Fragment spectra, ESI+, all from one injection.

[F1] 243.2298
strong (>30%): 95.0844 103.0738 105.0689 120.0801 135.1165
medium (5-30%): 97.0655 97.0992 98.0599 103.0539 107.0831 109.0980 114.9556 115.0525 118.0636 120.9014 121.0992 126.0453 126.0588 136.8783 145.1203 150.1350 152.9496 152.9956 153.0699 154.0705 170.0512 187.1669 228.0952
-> Mass differences fit C4H8 to 187.1669. Low-mass fragments fit 97.0992 C7H13+. RT 765 s.

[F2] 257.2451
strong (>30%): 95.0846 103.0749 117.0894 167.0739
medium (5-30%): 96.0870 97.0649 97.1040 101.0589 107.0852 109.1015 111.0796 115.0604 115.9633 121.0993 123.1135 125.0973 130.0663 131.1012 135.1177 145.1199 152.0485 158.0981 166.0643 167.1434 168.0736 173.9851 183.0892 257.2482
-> Ion formula C16H33O2+; adduct and structure open. Class: Fatty Acyls. RT 807 s.
Chance of each structure for C16H32O2 [M+H]+: Methyl pentadecanoate, CCCCCCCCCCCCCCC(=O)OC, p=0.46; other, p=0.54
Fragment ions: 95.0846 C7H11+ (C9H22O2 lost); 97.0649 C6H9O+ (C10H24O lost); 101.0589 C5H9O2+ (C11H24 lost); 103.0749 C5H11O2+ (C11H22 lost); 107.0852 C8H11+ (C8H22O2 lost); 109.1015 C8H13+ (C8H20O2 lost); 111.0796 C7H11O+ (C9H22O lost); 117.0894 C6H13O2+ (C10H20 lost); 121.0993 C9H13+ (C7H20O2 lost); 125.0973 C8H13O+ (C8H20O lost); 135.1177 C10H15+ (C6H18O2 lost); 145.1199 C8H17O2+ (C8H16 lost); 257.2482 C16H33O2+ precursor

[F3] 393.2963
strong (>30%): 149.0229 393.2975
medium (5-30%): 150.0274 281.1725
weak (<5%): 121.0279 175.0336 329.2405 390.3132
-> C22H42NaO4+; most likely C22H42O4 as [M+Na]+. No structure assigned. RT 863 s.

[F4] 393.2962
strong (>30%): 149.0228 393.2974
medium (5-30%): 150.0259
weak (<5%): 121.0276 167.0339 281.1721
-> C22H42NaO4+; most likely C22H42O4 as [M+Na]+. No structure assigned. RT 865 s.

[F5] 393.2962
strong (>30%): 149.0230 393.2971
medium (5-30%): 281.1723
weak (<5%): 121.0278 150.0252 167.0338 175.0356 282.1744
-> C22H42NaO4+; most likely C22H42O4 as [M+Na]+. No structure assigned. RT 871 s.

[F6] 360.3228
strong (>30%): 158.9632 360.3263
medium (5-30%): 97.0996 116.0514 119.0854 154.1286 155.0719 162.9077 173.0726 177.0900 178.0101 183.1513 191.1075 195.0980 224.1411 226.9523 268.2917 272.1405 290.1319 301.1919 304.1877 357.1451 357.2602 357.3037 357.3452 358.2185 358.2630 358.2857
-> Ion formula C22H43NNaO+; adduct and structure open. This ion alone may not settle the call. Some main peaks are unassigned, so the spectrum may be mixed. RT 872 s.

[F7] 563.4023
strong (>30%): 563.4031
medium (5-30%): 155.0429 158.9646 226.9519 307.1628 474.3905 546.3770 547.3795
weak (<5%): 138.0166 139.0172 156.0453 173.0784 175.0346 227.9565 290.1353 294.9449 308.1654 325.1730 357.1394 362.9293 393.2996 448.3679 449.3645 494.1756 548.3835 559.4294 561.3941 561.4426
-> Best ion formula, uncertain: C30H56N2NaO6+. RT 875 s.
Chance of each structure for C30H56N2O6 [M+Na]+: CCCCCCCCCCCCCCCC(=O)OC(CCCCCCC)CC(=O)NC(CC(N)=O)C(=O)O (in silico), p=0.13; other, p=0.87
Fragment ions: 546.3770 C30H53NNaO6+ (NH3 lost); 563.4031 C30H56N2NaO6+ precursor

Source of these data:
Organism: Photorhabdus or Xenorhabdus
Acquired on: impact
Preparation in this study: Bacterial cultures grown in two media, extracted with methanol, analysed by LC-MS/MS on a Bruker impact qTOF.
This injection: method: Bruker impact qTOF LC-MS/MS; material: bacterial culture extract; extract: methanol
Data set: PhotoXeno Thai screen
Tags: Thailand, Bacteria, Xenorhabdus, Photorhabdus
